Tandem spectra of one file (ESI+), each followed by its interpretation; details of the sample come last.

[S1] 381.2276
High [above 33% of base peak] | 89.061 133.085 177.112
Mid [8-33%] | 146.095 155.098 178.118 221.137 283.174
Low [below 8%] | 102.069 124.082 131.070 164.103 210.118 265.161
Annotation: Small ions: 89.061 C4H9O2+. Observed at 214 s.

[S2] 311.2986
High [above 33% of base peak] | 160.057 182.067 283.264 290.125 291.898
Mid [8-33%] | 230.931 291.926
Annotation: Ion formula probably C20H39O2+. This scan alone may not settle the call. Some main peaks are unassigned, so the spectrum may be mixed. Observed at 422 s.

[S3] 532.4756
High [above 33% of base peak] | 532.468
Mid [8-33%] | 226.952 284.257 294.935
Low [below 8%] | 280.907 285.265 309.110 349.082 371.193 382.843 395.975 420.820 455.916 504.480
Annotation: Mass differences fit CO to 504.480. Observed at 594 s.

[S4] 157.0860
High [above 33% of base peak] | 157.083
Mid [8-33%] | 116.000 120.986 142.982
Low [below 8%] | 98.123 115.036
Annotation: Likely inorganic or metal-containing ion. This scan alone may not settle the call. Observed at 375 s.

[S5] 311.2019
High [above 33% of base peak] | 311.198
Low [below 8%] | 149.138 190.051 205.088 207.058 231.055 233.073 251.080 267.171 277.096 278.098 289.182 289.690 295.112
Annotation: Small ions: 149.138 C5H17N4O+. Observed at 397 s.

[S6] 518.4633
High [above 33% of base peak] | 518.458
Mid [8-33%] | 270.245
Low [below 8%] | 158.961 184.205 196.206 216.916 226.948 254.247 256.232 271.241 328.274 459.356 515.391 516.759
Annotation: Tentative formulas, best first: C33H60NO3+ (score 0.13, explains 46%). Observed at 576 s.

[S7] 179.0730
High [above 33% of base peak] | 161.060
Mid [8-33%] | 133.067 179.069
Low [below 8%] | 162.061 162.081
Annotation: Tentatively 4-Methoxycinnamic acid, COc1ccc(C=CC(=O)O)cc1 (C10H10O3, [M+H]+). Observed at 434 s.
Peak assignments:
  m/z 161.060 C10H9O2+ (H2O lost)
  m/z 179.069 C10H11O3+ (precursor)
Chance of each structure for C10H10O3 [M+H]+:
  4-Methoxycinnamic acid, COc1ccc(C=CC(=O)O)cc1 0.68
  other 0.32

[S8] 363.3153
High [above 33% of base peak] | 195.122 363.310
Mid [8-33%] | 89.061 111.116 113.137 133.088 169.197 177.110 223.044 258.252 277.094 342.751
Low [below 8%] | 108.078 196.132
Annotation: Ion formula probably C20H43O5+. This scan alone may not settle the call. Observed at 401 s.

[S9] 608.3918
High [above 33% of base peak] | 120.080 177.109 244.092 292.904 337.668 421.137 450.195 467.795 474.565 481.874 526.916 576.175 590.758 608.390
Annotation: Ion formula probably C26H58NO14+. This scan alone may not settle the call. Some main peaks are unassigned, so the spectrum may be mixed. Observed at 180 s.

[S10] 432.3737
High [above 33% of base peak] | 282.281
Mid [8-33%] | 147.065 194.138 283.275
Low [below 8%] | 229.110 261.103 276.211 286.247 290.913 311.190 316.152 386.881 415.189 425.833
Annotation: Tentative formulas, best first: C24H50NO5+ (score 0.11, explains 45%). Observed at 407 s.

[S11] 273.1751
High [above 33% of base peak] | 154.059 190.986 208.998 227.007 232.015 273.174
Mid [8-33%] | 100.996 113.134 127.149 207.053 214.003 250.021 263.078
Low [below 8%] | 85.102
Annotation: Small ions: 127.149 C9H19+, 113.134 C8H17+, 85.102 C6H13+. Observed at 439 s.

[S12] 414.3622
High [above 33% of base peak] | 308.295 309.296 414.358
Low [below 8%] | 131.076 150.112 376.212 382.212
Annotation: Ion formula probably C24H48NO4+. This scan alone may not settle the call. Observed at 415 s.
Peak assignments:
  m/z 150.112 C6H16NO3+
  m/z 308.295 C20H38NO+ (C4H10O3 lost)
  m/z 414.358 C24H48NO4+ (precursor)

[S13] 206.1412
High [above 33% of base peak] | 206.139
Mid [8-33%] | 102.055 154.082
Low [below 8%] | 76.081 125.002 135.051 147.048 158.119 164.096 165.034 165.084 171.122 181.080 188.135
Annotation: Ion formula probably C9H20NO4+. This scan alone may not settle the call. Observed at 57 s.

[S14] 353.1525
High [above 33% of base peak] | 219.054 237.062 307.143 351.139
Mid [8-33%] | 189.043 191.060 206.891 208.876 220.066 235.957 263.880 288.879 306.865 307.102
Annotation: Ion formula probably C20H21N2O4+. This scan alone may not settle the call. Some main peaks are unassigned, so the spectrum may be mixed. Observed at 115 s.

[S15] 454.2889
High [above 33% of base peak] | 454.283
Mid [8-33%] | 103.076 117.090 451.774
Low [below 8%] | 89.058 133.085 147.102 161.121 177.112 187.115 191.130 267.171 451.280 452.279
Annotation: Small ions: 89.058 C4H9O2+. Observed at 323 s.

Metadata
Sample origin: Homo sapiens
Instrument: maXis
Extract: ethanol-water 1:1
Clinical group: healthy
Method: C18 reverse phase, ESI positive, maXis
Material: facial skin swab
Dataset: Shiseido skin samples
Tags: skin, beauty products
Accession: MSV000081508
